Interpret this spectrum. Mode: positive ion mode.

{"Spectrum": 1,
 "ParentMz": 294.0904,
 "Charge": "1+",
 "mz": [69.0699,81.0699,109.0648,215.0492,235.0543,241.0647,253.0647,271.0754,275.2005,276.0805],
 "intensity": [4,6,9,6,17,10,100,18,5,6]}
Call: Small ions: 109.0648 C7H9O+, 81.0699 C6H9+. Ranked ion formulas (unconfirmed): C21H12NO+ (78% of fragment height). The first would be C21H11NO as [M+H]+. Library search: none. Observed at 247 s.

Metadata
Source: Ceratotherium simum
Acquired on: Q Exactive
Preparation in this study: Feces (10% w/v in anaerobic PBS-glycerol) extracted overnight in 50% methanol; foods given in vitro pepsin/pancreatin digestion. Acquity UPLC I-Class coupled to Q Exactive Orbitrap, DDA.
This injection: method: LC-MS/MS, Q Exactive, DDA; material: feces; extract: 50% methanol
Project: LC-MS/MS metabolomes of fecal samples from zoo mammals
Tags: Feces
MassIVE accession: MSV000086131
